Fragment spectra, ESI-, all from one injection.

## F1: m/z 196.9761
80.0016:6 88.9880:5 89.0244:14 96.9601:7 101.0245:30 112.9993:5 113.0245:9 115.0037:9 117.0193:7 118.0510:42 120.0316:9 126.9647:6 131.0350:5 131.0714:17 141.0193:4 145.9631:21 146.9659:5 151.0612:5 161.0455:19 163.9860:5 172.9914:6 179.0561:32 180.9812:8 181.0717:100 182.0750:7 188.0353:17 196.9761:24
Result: Low-mass fragments fit 117.0193 C4H5O4-, 115.0037 C4H3O4-, 101.0245 C4H5O3-, 89.0244 C3H5O3-. Formula: undetermined. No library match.

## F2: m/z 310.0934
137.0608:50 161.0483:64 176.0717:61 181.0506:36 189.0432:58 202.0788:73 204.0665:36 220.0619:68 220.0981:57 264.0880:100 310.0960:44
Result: Ion formula probably C14H16NO7-. Estimated probability 0.78.
Assigned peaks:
  137.0608: C8H9O2-
  161.0483: C9H7NO2-•
  176.0717: C10H10NO2-
  181.0506: C9H9O4-
  189.0432: C10H7NO3-•
  204.0665: C11H10NO3-
  220.0619: C11H10NO4- loss of C3H6O3
  220.0981: C12H14NO3- loss of C2H2O4
  264.0880: C13H14NO5- loss of CH2O2
  310.0960: C14H16NO7- precursor

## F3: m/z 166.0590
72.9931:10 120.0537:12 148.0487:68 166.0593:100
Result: Composition C9H9O3-; not identified further. The selected precursor is its M+1 isotope peak.

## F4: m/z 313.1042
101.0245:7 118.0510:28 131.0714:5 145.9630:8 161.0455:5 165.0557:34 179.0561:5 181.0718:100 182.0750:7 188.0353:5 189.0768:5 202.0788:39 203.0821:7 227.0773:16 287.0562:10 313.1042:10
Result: Ion formula probably C13H17N2O7-. A better scan would help confirm this. Estimated probability 0.70.
Assigned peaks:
  101.0245: C4H5O3-
  118.0510: C4H8NO3-
  131.0714: C6H11O3-
  161.0455: C6H9O5-
  165.0557: C9H9O3-
  179.0561: C6H11O6-
  181.0718: C6H13O6-
  188.0353: C10H6NO3-
  189.0768: C8H13O5-
  313.1042: C13H17N2O7- precursor

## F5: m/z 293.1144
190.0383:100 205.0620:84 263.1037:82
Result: C14H17N2O5-; most likely C14H18N2O5 as [M-H]-. No structure assigned. Estimated probability 0.88.
Possible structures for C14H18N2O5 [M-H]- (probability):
  6-methoxy-7-[2-(2-methoxyethoxy)ethoxy]-3H-quinazolin-4-one, COCCOCCOc1cc2nc[nH]c(=O)c2cc1OC (0.26)
  something else (0.74)
Assigned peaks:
  190.0383: C9H6N2O3-•
  205.0620: C10H9N2O3- loss of C4H8O2
  263.1037: C13H15N2O4- loss of CH2O

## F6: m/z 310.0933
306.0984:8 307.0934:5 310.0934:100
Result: Ion formula probably C14H16NO7-. A better scan would help confirm this.

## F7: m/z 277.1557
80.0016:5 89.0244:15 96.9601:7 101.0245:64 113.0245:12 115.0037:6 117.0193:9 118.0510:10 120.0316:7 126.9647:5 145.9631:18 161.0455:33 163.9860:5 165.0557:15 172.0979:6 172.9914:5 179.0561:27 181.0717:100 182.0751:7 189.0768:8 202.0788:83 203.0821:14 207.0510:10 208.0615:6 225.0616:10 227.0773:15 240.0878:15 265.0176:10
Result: Composition C15H21N2O3-; not identified further. A better scan would help confirm this. Much of the strong signal is not assigned to this ion.

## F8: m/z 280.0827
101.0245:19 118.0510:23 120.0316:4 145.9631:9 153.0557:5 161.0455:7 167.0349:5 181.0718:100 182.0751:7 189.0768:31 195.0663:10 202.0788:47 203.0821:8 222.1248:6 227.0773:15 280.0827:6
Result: Low-mass fragments fit 161.0455 C6H9O5-, 153.0557 C8H9O3-, 118.0510 C4H8NO3-, 101.0245 C4H5O3-. Formula: undetermined. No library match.
